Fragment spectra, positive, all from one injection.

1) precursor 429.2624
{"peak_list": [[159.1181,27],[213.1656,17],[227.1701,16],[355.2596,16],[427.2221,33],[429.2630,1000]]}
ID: Main product ions: 213.1656 C16H21+, 159.1181 C12H15+. Tentative composition C24H38NaO5+. Eluted at 4.9 min.

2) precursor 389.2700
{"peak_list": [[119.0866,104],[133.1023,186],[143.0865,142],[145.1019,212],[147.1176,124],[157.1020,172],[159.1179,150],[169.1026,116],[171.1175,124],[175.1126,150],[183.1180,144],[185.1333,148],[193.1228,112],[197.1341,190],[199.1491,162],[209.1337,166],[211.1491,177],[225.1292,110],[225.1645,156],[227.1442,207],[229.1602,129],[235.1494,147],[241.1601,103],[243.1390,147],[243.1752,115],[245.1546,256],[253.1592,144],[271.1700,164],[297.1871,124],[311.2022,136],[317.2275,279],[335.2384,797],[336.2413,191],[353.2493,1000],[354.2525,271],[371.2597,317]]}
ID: Neutral losses: H2O to 371.2597, 2 H2O to 353.2493, 3 H2O to 335.2384. Assigned ions: 353.2493 C24H33O2+, 335.2384 C24H31O+. Likely 7-Ketodeoxycholic acid, CC(CCC(=O)O)C1CCC2C3C(=O)CC4CC(O)CCC4(C)C3CC(O)C12C (C24H38O5, [M+H-H2O]+). Likely class: Steroids and steroid derivatives. Eluted at 4.9 min.
Chance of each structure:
7-Ketodeoxycholic acid, CC(CCC(=O)O)C1CCC2C3C(=O)CC4CC(O)CCC4(C)C3CC(O)C12C as [M+H-H2O]+ (74%)
9(11),(5beta)-Cholenic acid-3alpha-ol-12-one, CC(CCC(=O)O)C1CCC2C3CCC4CC(O)CCC4(C)C3=CC(=O)C12C as [M+H]+ (4%)
none of these (22%)

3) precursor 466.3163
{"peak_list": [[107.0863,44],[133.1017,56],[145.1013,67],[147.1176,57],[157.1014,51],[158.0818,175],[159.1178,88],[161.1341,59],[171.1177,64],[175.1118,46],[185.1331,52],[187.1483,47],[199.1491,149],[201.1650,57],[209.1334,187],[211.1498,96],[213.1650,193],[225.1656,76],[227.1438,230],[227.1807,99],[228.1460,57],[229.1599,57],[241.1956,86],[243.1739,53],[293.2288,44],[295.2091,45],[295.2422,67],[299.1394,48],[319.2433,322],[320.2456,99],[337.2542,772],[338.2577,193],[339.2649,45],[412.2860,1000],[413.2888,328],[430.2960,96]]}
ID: Neutral losses: 3 H2O to 412.2860. Main product ions: 412.2860 C26H38NO3+, 337.2542 C24H33O+, 319.2433 C24H31+, 227.1438 C16H19O+. Likely glycocholic acid, CC(CCC(=O)NCC(=O)O)C1CCC2C3C(O)CC4CC(O)CCC4(C)C3CC(O)C12C (C26H43NO6, [M+H]+). Likely class: Steroids and steroid derivatives. Eluted at 4.8 min.
Chance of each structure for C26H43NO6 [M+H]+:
glycocholic acid, CC(CCC(=O)NCC(=O)O)C1CCC2C3C(O)CC4CC(O)CCC4(C)C3CC(O)C12C (88%)
none of these (12%)

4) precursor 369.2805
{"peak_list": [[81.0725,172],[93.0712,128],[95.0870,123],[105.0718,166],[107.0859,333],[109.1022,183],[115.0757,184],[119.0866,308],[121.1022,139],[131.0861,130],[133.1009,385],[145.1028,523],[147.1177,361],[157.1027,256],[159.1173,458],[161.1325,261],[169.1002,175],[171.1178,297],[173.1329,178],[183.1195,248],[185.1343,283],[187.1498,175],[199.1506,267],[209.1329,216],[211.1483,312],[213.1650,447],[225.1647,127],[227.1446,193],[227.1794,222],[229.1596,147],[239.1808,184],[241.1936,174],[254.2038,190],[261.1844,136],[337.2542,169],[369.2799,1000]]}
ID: Neutral losses: CH4O to 337.2542. Ion C25H37O2+, likely [M+H-2H2O]+ of C25H40O4; structure open. Likely class: Steroids and steroid derivatives. Eluted at 6.0 min.

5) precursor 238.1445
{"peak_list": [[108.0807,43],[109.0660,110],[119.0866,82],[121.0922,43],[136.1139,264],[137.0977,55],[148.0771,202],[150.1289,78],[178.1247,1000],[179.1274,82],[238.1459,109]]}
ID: Neutral losses: C2H4O2 to 178.1247. Composition C13H20NO3+; not identified further. A better scan would help confirm this. Much of the strong signal is not assigned to this ion. Eluted at 5.0 min.

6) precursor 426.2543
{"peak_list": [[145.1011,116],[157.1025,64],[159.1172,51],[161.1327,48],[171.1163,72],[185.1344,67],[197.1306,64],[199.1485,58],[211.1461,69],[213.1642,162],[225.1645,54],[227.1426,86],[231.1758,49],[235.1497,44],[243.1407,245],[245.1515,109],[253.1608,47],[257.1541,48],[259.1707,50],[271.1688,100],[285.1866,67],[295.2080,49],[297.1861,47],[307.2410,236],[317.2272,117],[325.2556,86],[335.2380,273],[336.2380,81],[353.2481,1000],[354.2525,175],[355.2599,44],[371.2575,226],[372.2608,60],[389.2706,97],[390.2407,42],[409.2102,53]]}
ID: By mass alone: 159.1172 C12H15+, 157.1025 C12H13+, 145.1011 C11H13+. No formula scored well. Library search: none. Eluted at 4.9 min.

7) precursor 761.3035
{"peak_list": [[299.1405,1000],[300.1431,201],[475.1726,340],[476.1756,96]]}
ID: Tentatively Bilirubin glucuronide, C=CC1=C(C)C(=Cc2[nH]c(Cc3[nH]c(C=C4NC(=O)C(C)=C4C=C)c(C)c3CCC(=O)O)c(CCC(=O)OC3OC(C(=O)O)C(O)C(O)C3O)c2C)NC1=O or a related isomer (C39H44N4O12, [M+H]+). Likely class: Tetrapyrroles and derivatives. Eluted at 5.6 min.
Chance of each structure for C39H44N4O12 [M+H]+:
Bilirubin glucuronide, C=CC1=C(C)C(=Cc2[nH]c(Cc3[nH]c(C=C4NC(=O)C(C)=C4C=C)c(C)c3CCC(=O)O)c(CCC(=O)OC3OC(C(=O)O)C(O)C(O)C3O)c2C)NC1=O (23%)
mono(glucosyluronic acid)bilirubin, C=CC1=C(C)C(=Cc2[nH]c(Cc3[nH]c(C=C4NC(=O)C(C)=C4C=C)c(C)c3CCC(=O)OC3OC(C(=O)O)C(O)C(O)C3O)c(CCC(=O)O)c2C)NC1=O (21%)
C=CC1=C(C)C(=Cc2[nH]c(Cc3[nH]c(C=C4NC(=O)C(C)=C4C=C)c(C)c3CCC(=O)O)c(CCC(=O)OC3C(O)C(O)OC(C(=O)O)C3O)c2C)NC1=O (3%)
C=CC1=C(C)C(=Cc2[nH]c(Cc3[nH]c(C=C4NC(=O)C(C)=C4C=C)c(C)c3CCC(=O)O)c(CCC(=O)OC3C(O)OC(C(=O)O)C(O)C3O)c2C)NC1=O (3%)
none of these (50%)

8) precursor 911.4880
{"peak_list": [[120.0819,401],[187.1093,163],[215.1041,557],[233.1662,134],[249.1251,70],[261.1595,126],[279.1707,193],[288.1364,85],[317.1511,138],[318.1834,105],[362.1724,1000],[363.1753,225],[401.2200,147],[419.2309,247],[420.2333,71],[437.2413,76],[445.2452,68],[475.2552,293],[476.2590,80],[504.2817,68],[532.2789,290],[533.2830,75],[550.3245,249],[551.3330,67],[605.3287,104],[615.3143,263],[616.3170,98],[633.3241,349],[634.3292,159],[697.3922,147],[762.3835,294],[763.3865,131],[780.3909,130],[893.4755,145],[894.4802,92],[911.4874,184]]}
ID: Fragments: 261.1595 C11H17N8+, 233.1662 C14H21N2O+, 187.1093 C8H15N2O3+. Ion C45H67N8O12+, likely [M+H]+ of C45H66N8O12; structure open. Eluted at 4.5 min.

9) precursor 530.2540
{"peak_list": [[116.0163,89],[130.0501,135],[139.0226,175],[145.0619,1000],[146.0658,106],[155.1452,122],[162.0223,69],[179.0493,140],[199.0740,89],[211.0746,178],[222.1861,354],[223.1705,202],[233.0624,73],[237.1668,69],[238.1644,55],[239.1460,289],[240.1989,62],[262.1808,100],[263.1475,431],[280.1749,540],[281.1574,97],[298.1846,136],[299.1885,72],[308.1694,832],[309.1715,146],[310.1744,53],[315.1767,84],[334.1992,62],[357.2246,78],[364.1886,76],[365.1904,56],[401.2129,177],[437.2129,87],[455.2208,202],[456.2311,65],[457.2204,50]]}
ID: Neutral losses: C2H5NO2 to 455.2208, C5H7NO3 to 401.2129. By mass alone: 130.0501 C5H8NO3+. No formula scored well. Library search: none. Eluted at 5.1 min.

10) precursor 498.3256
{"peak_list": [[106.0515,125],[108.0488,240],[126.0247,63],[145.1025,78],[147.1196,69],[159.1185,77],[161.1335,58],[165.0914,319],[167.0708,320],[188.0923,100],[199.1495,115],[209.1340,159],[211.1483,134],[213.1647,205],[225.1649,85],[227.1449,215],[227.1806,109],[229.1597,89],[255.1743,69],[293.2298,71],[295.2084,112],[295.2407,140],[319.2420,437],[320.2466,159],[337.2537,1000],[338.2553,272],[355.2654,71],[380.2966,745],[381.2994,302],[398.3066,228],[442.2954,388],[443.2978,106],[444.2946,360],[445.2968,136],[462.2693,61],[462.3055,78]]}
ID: Neutral losses: 3 H2O to 444.2946. Peaks explained: 380.2966 C26H38NO+, 337.2537 C24H33O+. [M+H]+ of C27H47NO5S; best candidate, uncertain: CC(CCC(=O)NCCS(C)=O)C1CCC2C3C(O)CC4CC(O)CCC4(C)C3CC(O)C12C. Eluted at 4.7 min.
Chance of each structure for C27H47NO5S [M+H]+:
CC(CCC(=O)NCCS(C)=O)C1CCC2C3C(O)CC4CC(O)CCC4(C)C3CC(O)C12C (55%)
none of these (45%)

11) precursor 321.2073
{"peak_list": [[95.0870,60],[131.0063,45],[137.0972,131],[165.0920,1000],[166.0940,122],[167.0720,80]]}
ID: Main product ions: 167.0720 C9H11O3+, 165.0920 C10H13O2+, 137.0972 C9H13O+. [M+H]+ of C19H28O4; best candidate, uncertain: 5'-Carboxy-alpha-chromanol, Cc1c(C)c2c(c(C)c1O)CCC(C)(CCCC(C)C(=O)O)O2. Eluted at 4.7 min.
Chance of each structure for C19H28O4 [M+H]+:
5'-Carboxy-alpha-chromanol, Cc1c(C)c2c(c(C)c1O)CCC(C)(CCCC(C)C(=O)O)O2 (62%)
Cc1c(C)c2c(c(C)c1O)CCC(C)(CCC(=O)OC(C)C)O2 (5%)
none of these (33%)

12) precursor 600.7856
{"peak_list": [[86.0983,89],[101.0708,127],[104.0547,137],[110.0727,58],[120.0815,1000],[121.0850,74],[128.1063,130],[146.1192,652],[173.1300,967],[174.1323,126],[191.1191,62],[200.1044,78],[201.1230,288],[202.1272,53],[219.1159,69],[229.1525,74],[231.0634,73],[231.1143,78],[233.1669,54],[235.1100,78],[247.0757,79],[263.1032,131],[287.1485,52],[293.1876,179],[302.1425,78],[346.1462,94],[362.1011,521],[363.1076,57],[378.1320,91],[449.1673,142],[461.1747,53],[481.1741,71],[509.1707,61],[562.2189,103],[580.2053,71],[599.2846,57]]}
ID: By mass alone: 146.1192 C7H16NO2+, 101.0708 C4H9N2O+. No formula scored well. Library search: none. Eluted at 4.7 min.

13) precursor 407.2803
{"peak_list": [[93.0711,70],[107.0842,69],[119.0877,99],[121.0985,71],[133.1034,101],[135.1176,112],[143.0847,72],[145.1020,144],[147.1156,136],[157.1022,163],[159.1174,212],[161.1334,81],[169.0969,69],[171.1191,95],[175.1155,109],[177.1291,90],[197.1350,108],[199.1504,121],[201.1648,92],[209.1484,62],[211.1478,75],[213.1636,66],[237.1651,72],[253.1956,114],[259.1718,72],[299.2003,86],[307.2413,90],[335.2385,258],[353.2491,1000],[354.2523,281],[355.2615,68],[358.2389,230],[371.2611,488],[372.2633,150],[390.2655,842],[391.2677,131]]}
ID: Neutral losses: 2 H2O to 371.2611, 3 H2O to 353.2491. Assigned ions: 371.2611 C24H35O3+, 353.2491 C24H33O2+, 335.2385 C24H31O+, 159.1174 C12H15+. Ion C24H39O5+, likely [M+H]+ of C24H38O5; structure open. Likely class: Steroids and steroid derivatives. Eluted at 5.1 min.

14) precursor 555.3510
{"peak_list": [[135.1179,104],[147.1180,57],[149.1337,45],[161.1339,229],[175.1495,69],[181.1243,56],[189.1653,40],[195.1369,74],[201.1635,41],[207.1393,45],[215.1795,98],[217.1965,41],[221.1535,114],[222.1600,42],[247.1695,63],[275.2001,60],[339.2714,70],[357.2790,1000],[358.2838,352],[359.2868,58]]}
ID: Fragment formulas: 357.2790 C24H37O2+, 247.1695 C16H23O2+, 215.1795 C16H23+, 175.1495 C13H19+, 161.1339 C12H17+, 135.1179 C10H15+. Tentatively CC(CCC(=O)O)C1CCC2C3CCC4CC(OC5OC(CO)C(O)C(O)C5O)CCC4(C)C3CC(O)C12C or a related isomer (C30H50O9, [M+H]+). Likely class: Steroids and steroid derivatives. Eluted at 4.8 min.
Chance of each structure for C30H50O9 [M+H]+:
CC(CCC(=O)O)C1CCC2C3CC(OC4OC(CO)C(O)C(O)C4O)C4CC(O)CCC4(C)C3CCC12C (15%)
CC(CCC(=O)O)C1CCC2C3CCC4CC(OC5OC(CO)C(O)C(O)C5O)CCC4(C)C3CC(O)C12C (9%)
chenodeoxycholic acid-3-O-glucoside, CC(CCC(=O)O)C1CCC2C3C(O)CC4CC(OC5OC(CO)C(O)C(O)C5O)CCC4(C)C3CCC12C (6%)
none of these (70%)

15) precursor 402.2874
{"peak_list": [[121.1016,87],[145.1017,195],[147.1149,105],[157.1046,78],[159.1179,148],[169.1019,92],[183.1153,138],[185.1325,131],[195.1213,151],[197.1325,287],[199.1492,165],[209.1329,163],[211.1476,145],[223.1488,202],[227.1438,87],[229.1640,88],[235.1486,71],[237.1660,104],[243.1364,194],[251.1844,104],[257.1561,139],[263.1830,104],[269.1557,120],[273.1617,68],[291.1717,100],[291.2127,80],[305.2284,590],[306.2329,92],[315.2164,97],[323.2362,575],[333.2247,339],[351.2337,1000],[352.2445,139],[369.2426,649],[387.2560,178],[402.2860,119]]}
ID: Tentative composition C21H40NO6+. A better scan would help confirm this. Much of the strong signal is not assigned to this ion. Eluted at 4.7 min.

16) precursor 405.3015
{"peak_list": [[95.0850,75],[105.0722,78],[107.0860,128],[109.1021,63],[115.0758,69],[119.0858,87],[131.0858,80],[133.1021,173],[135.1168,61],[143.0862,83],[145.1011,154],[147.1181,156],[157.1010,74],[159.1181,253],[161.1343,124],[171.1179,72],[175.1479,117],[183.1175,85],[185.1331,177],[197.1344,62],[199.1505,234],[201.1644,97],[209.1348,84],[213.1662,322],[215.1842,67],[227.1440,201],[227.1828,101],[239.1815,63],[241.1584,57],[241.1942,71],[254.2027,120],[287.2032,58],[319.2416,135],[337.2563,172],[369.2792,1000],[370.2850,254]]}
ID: Fragments: 369.2792 C25H37O2+, 185.1331 C14H17+, 159.1181 C12H15+, 133.1021 C10H13+. Likely COC(=O)CCC(C)C1CCC2C3CC(=O)C4CC(O)CCC4(C)C3CCC12C or a close isomer (C25H40O4, [M+H]+). Likely class: Steroids and steroid derivatives. Eluted at 6.0 min.
Chance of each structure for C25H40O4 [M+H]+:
COC(=O)CCC(C)C1CCC2C3C(=O)CC4CC(O)CCC4(C)C3CCC12C (24%)
COC(=O)CCC(C)C1CCC2C3CC(=O)C4CC(O)CCC4(C)C3CCC12C (8%)
none of these (68%)

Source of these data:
Organism: Mus musculus
Acquired on: impact
Method: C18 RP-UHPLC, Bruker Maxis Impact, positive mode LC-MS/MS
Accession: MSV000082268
